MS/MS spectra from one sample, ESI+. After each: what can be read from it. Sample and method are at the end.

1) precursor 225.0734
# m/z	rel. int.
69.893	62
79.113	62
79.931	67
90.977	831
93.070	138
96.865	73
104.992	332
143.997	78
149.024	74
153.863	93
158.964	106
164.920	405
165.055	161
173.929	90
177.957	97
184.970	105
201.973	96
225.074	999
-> The ion is C9H14NaO5+. Another ion of the same compound would help confirm this. Some main peaks are unassigned, so the spectrum may be mixed. Observed at 0.8 min.

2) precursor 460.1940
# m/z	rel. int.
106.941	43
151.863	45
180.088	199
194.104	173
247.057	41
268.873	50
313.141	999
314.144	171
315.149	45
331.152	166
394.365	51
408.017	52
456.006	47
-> [M+H]+ of C20H25N7O6, probably 5-methyltetrahydrofolic acid, CN1c2c(nc(N)[nH]c2=O)NCC1CNc1ccc(C(=O)NC(CCC(=O)O)C(=O)O)cc1. Observed at 0.9 min.
Peak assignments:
- 331.152 C15H19N6O3+ (loss of C5H7NO3)
- 194.104 C8H12N5O+ (piece *CC1CNc2nc(N)[nH]c(=O)c2N1C)
- 180.088 C7H10N5O+ (piece *C1CNc2nc(N)[nH]c(=O)c2N1C)
Chance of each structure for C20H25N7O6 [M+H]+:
- 5-methyltetrahydrofolic acid, CN1c2c(nc(N)[nH]c2=O)NCC1CNc1ccc(C(=O)NC(CCC(=O)O)C(=O)O)cc1 90%
- not listed 10%

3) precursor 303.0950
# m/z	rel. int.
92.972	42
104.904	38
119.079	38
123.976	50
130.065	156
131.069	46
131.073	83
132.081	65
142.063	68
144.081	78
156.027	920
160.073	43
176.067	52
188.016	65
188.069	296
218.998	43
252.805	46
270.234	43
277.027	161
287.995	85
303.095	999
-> Likely Asp-Phe, NC(CC(=O)O)C(=O)NC(Cc1ccccc1)C(=O)O or a close isomer (C13H16N2O5, [M+Na]+). Class: Carboxylic acids and derivatives. Another ion of the same compound would help confirm this. Observed at 1.2 min.
Peak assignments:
- 303.095 precursor
- 188.069 C9H11NNaO2+ (loss of C4H5NO3)
- 160.073 C8H11NNaO+ (loss of C5H5NO4)
- 156.027 C4H7NNaO4+ (loss of C9H9NO)
- 144.081 C10H10N+ (loss of C3H6NNaO5)
- 142.063 C8H9NNa+ (loss of C5H7NO5)
- 132.081 C9H10N+ (loss of C4H6NNaO5)
- 130.065 C9H8N+ (loss of C4H8NNaO5)

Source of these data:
Sample origin: Homo sapiens
Acquired on: Q Exactive
Study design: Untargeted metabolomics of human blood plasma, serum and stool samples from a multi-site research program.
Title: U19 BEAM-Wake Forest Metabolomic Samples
